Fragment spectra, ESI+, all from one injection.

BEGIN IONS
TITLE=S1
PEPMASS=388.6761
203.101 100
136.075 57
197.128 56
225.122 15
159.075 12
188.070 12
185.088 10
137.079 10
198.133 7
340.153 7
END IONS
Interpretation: Low-mass fragments fit 159.075 C6H11N2O3+, 136.075 C8H10NO+. Often a marker: 136.075 (tyrosine immonium); isomers are possible. No formula scored well. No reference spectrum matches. Elutes at 7.1 min.

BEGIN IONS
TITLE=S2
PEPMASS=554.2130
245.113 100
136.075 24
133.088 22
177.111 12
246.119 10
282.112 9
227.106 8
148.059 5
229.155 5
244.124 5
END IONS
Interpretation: Tentative composition C28H32N3O9+. Estimated probability 0.74. Elutes at 7.1 min.
Peak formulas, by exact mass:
133.088: C9H11N+•
136.075: C8H10NO+
148.059: C5H10NO4+
177.111: C8H17O4+
227.106: C15H15O2+
245.113: C10H17N2O5+
282.112: C17H16NO3+

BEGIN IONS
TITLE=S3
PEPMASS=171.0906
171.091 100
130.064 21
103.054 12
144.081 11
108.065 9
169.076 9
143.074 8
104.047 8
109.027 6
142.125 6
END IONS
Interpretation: The ion is C11H11N2+. Elutes at 7.1 min.

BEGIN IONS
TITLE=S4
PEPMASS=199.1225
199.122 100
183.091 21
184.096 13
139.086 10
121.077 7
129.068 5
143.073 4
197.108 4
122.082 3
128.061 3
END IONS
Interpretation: The ion is C13H15N2+. This scan alone may not settle the call. Elutes at 7.1 min.

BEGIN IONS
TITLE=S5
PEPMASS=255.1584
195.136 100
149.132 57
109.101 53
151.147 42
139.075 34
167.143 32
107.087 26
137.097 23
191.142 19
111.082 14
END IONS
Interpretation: C14H23O4+; most likely C14H22O4 as [M+H]+. No structure assigned. Estimated probability 0.87. Elutes at 7.1 min.
Peak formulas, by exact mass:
109.101: C8H13+
139.075: C8H11O2+
149.132: C11H17+
151.147: C11H19+
167.143: C11H19O+ (C3H4O3 lost)
191.142: C13H19O+ (CH2O2 + H2O lost)
195.136: C12H19O2+ (C2H4O2 lost)

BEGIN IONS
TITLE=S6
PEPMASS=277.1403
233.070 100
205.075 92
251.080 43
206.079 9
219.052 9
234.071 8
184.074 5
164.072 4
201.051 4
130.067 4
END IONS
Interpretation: The ion is C14H22NaO4+. This ion alone may not settle the call. Some main peaks are unassigned, so the spectrum may be mixed. Elutes at 7.2 min.

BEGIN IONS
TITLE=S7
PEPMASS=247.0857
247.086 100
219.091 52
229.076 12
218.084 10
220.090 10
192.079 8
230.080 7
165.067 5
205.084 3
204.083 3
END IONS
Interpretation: C16H11N2O+; most likely C16H10N2O as [M+H]+. No structure assigned. This scan alone may not settle the call. Estimated probability 0.90. Elutes at 7.2 min.
Peak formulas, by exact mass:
218.084: C15H10N2+•
219.091: C15H11N2+ (CO lost)
229.076: C16H9N2+ (H2O lost)
247.086: C16H11N2O+ precursor

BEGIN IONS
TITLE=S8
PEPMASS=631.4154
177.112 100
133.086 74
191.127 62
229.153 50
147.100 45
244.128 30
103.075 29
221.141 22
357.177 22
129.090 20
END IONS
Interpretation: Low-mass fragments fit 133.086 C6H13O3+. Often a marker: 133.086 (polyethylene glycol unit); isomers are possible. No formula scored well. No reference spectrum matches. Elutes at 7.2 min.

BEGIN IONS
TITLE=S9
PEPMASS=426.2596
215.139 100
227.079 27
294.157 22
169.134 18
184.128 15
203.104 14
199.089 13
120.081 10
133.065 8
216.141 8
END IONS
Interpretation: Tentative composition C21H36N3O6+. This scan alone may not settle the call. Estimated probability 0.67. Elutes at 7.3 min.
Peak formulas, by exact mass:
120.081: C8H10N+
203.104: C11H13N3O+•
215.139: C10H19N2O3+
227.079: C10H13NO5+•
294.157: C15H22N2O4+•

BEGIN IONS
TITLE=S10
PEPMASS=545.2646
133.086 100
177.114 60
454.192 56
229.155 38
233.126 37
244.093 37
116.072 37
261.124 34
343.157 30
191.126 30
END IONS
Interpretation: Low-mass fragments fit 133.086 C6H13O3+. Often a marker: 133.086 (polyethylene glycol unit); isomers are possible. No formula scored well. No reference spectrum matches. Elutes at 7.3 min.

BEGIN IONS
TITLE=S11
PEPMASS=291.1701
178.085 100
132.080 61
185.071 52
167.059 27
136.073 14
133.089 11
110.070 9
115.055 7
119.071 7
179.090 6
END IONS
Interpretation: The ion is C16H23N2O3+. This scan alone may not settle the call. Elutes at 7.3 min.

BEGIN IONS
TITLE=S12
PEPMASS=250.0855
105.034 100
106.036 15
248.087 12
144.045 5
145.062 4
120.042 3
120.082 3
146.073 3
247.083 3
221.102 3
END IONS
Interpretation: The ion is C16H12NO2+. This scan alone may not settle the call. Estimated probability 0.93. Elutes at 7.3 min.
Peak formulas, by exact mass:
105.034: C7H5O+
144.045: C9H6NO+

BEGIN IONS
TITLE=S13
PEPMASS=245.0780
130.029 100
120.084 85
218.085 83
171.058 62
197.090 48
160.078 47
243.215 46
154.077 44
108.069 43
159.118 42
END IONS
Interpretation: Tentative composition C12H14NaO4+. This scan alone may not settle the call. Some main peaks are unassigned, so the spectrum may be mixed. Elutes at 7.4 min.

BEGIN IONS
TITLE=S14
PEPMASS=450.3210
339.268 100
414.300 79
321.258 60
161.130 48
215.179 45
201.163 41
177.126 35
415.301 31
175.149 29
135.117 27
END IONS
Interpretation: [M+H]+ of C26H43NO5; best candidate, uncertain: Glycoursodeoxycholic acid, CC(CCC(=O)NCC(=O)O)C1CCC2C3C(O)CC4CC(O)CCC4(C)C3CCC12C. Estimated probability 0.53. Elutes at 7.4 min.
Peak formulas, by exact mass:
135.117: C10H15+
177.126: C12H17O+
201.163: C15H21+
215.179: C16H23+
321.258: C24H33+
339.268: C24H35O+
414.300: C26H40NO3+ (2 H2O lost)
Candidates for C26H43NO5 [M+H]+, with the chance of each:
0.53 Glycoursodeoxycholic acid, CC(CCC(=O)NCC(=O)O)C1CCC2C3C(O)CC4CC(O)CCC4(C)C3CCC12C
0.03 glycodeoxycholic acid, CC(CCC(=O)NCC(=O)O)C1CCC2C3CCC4CC(O)CCC4(C)C3CC(O)C12C
0.44 other

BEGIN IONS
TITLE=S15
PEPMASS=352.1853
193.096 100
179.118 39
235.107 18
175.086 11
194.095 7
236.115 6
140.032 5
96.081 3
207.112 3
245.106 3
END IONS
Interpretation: Tentative composition C17H26N3O5+. Estimated probability 0.79. Elutes at 7.4 min.
Peak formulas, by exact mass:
175.086: C10H11N2O+
179.118: C10H15N2O+
193.096: C10H13N2O2+
235.107: C12H15N2O3+

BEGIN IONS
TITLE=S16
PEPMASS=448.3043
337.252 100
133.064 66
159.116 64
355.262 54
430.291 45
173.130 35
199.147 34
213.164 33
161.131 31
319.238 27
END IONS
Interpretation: The ion is C26H42NO5+. Class: Steroids and steroid derivatives. This scan alone may not settle the call. Estimated probability 0.98. Elutes at 7.5 min.
Peak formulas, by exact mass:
133.064: C9H9O+
159.116: C12H15+
161.131: C12H17+
199.147: C15H19+
337.252: C24H33O+
355.262: C24H35O2+ (C2H7NO3 lost)
Candidates, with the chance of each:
0.07 glycohyocholic acid, CC(CCC(=O)NCC(=O)O)C1CCC2C3C(O)C(O)C4CC(O)CCC4(C)C3CCC12C as [M+H-H2O]+
0.03 7-oxo-glycolithocholate, CC(CCC(=O)NCC(=O)O)C1CCC2C3C(=O)CC4CC(O)CCC4(C)C3CCC12C as [M+H]+
0.90 other

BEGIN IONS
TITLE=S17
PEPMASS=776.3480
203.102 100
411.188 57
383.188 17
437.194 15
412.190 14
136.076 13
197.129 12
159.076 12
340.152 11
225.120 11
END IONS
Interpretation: C35H50N7O13+; most likely C35H49N7O13 as [M+H]+. No structure assigned. Estimated probability 0.88. Elutes at 7.6 min.
Peak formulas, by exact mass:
136.076: C8H10NO+
159.076: C6H11N2O3+
203.102: C8H15N2O4+

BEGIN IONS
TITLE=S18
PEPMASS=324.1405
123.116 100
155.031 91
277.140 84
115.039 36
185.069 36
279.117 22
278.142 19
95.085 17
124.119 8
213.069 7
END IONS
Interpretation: C14H23NNaO6+; most likely C14H23NO6 as [M+Na]+. No structure assigned. Estimated probability 0.83. Elutes at 7.6 min.
Peak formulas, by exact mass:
95.085: C7H11+
115.039: C5H7O3+
123.116: C9H15+
155.031: C5H8NaO4+

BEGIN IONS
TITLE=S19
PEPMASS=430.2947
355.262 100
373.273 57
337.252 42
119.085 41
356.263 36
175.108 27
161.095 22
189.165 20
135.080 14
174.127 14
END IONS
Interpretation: Tentative composition C26H40NO4+. Estimated probability 0.88. Elutes at 7.7 min.
Peak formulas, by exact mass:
119.085: C9H11+
135.080: C9H11O+
161.095: C11H13O+
174.127: C12H16N+
337.252: C24H33O+ (C2H7NO3 lost)
355.262: C24H35O2+ (C2H5NO2 lost)
373.273: C24H37O3+ (C2H3NO lost)

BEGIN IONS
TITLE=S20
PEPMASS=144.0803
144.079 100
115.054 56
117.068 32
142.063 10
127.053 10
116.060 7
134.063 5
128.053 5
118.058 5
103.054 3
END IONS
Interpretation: Precursor loses NH3 to 127.053. Low-mass fragments fit 127.053 C10H7+, 115.054 C9H7+, 103.054 C8H7+. No formula scored well. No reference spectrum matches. Elutes at 7.9 min.

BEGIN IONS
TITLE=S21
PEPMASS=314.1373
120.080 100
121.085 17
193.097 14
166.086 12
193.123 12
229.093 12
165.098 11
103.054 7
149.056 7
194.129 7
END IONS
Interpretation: C18H20NO4+; most likely C18H19NO4 as [M+H]+. No structure assigned. Estimated probability 0.85. Elutes at 7.9 min.
Peak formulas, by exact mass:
103.054: C8H7+
120.080: C8H10N+
166.086: C9H12NO2+
Candidates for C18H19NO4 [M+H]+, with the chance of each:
0.14 O=C(CCc1ccc(O)cc1)NC(Cc1ccccc1)C(=O)O
0.07 2-[[2-(4-methoxyphenyl)acetyl]amino]-3-phenylpropanoic acid, COc1ccc(CC(=O)NC(Cc2ccccc2)C(=O)O)cc1
0.04 2-(3-phenoxypropanoylamino)-3-phenylpropanoic acid, O=C(CCOc1ccccc1)NC(Cc1ccccc1)C(=O)O
0.04 2-[[2-(3-methoxyphenyl)acetyl]amino]-3-phenylpropanoic acid, COc1cccc(CC(=O)NC(Cc2ccccc2)C(=O)O)c1
0.71 other

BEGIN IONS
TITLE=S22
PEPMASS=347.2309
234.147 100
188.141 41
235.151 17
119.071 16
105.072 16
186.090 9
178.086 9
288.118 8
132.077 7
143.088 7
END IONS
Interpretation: Tentative composition C20H31N2O3+. This scan alone may not settle the call. Estimated probability 0.63. Elutes at 7.9 min.
Peak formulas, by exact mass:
178.086: C10H12NO2+
186.090: C12H12NO+
234.147: C14H20NO2+

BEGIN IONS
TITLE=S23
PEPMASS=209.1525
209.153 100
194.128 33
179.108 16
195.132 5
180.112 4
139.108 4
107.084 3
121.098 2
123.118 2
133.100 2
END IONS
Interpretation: The ion is C13H21O2+. This scan alone may not settle the call. Elutes at 7.9 min.

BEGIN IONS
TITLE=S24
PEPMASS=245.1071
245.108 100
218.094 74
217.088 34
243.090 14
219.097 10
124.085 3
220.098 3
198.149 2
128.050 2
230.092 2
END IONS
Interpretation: Tentative composition C17H13N2+. This scan alone may not settle the call. Elutes at 8.0 min.

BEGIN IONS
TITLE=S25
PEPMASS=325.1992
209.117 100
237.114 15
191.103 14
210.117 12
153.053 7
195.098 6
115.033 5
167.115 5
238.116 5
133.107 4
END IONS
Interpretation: C18H29O5+; most likely C18H28O5 as [M+H]+. No structure assigned. This scan alone may not settle the call. Estimated probability 0.78. Elutes at 8.1 min.
Peak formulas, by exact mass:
209.117: C12H17O3+

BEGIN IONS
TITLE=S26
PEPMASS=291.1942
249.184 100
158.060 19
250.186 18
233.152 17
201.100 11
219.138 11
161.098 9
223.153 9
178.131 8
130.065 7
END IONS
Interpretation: C18H27O3+; most likely C18H26O3 as [M+H]+. No structure assigned. This scan alone may not settle the call. Estimated probability 0.80. Elutes at 8.1 min.
Peak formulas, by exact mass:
233.152: C15H21O2+ (C3H6O lost)
249.184: C16H25O2+ (C2H2O lost)
Candidates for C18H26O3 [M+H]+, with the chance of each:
0.09 Inocoterone acetate, CCC1=C2CCC3(C)C(OC(C)=O)CCC3C2CCC1=O
0.07 COc1cc(C)c(OC(C)=O)c2c1C(C)CCC2C(C)C
0.84 other

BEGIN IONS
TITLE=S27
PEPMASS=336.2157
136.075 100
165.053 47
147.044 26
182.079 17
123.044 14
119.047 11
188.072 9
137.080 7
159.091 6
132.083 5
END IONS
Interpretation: Tentatively C10:0 N-Acyl Tyrosine, CCCCCCCCCC(=O)NC(Cc1ccc(O)cc1)C(=O)O or a related isomer (C19H29NO4, [M+H]+). This scan alone may not settle the call. Estimated probability 0.69. Elutes at 8.2 min.
Peak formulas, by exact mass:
123.044: C7H7O2+
136.075: C8H10NO+
147.044: C9H7O2+
182.079: C9H12NO3+
Candidates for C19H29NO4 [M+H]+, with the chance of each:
0.39 C10:0 N-Acyl Tyrosine, CCCCCCCCCC(=O)NC(Cc1ccc(O)cc1)C(=O)O
0.61 other

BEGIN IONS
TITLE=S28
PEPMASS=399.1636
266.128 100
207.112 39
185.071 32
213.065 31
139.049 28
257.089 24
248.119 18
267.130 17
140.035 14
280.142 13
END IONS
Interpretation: C20H23N4O5+; most likely C20H22N4O5 as [M+H]+. No structure assigned. This scan alone may not settle the call. Estimated probability 0.86. Elutes at 8.2 min.
Peak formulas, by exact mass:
139.049: C6H7N2O2+
185.071: C11H9N2O+
207.112: C11H15N2O2+
213.065: C12H9N2O2+
248.119: C18H16O+•
266.128: C16H16N3O+
280.142: C17H18N3O+
Candidates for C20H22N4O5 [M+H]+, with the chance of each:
0.17 CC(C)C(NC(=O)c1cc2c(cn1)[nH]c1ccccc12)C(=O)NC(CO)C(=O)O (in silico)
0.83 other

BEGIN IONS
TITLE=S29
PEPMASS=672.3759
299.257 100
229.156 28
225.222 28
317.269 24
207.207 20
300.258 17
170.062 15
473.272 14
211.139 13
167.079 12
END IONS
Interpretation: No formula scored well. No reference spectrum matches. Elutes at 8.2 min.

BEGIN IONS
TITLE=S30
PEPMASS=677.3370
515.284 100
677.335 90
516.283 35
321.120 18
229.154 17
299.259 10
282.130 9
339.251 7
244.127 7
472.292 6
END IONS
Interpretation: C30H54NaO15+; most likely C30H54O15 as [M+Na]+. No structure assigned. This scan alone may not settle the call. Estimated probability 0.79. Elutes at 8.3 min.
Peak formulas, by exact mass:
229.154: C14H22NaO+
339.251: C20H35O4+
515.284: C26H43O10+
677.335: C30H54NaO15+ precursor

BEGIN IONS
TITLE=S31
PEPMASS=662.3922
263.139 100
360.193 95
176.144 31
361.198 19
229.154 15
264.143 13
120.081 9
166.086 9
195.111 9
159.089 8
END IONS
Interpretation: Tentative composition C37H52N5O6+. Estimated probability 0.58. Elutes at 8.4 min.
Peak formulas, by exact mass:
166.086: C9H12NO2+
229.154: C11H21N2O3+
263.139: C14H19N2O3+

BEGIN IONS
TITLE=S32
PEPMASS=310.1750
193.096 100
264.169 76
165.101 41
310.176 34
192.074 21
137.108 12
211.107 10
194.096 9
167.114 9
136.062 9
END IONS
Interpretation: C15H24N3O4+; most likely C15H23N3O4 as [M+H]+. No structure assigned. This scan alone may not settle the call. Estimated probability 0.93. Elutes at 8.4 min.
Peak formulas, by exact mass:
137.108: C8H13N2+
165.101: C9H13N2O+
193.096: C10H13N2O2+
194.096: C14H12N+
211.107: C10H15N2O3+ (C5H9NO lost)
264.169: C14H22N3O2+ (CH2O2 lost)
310.176: C15H24N3O4+ precursor

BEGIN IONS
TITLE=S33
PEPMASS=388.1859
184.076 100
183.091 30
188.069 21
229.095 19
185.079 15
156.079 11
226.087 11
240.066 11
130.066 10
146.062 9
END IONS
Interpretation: Low-mass fragments fit 156.079 C11H10N+. No formula scored well. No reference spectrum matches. Elutes at 8.4 min.

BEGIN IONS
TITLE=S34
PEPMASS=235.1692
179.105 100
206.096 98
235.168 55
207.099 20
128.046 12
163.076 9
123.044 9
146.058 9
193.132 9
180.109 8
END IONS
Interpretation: [M+H]+ of C15H22O2, probably 3,5-Ditert-butyl-4-hydroxybenzaldehyde, CC(C)(C)c1cc(C=O)cc(C(C)(C)C)c1O. Elutes at 8.4 min.

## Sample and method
Species: Staphylococcus aureus
Instrument: maXis
Method: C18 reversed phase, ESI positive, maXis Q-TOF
Strain: JE2
Medium: BHI liquid medium
Material: culture supernatant XAD16 extract
Setting: anaerobic culture
Treatment: monoculture
Study: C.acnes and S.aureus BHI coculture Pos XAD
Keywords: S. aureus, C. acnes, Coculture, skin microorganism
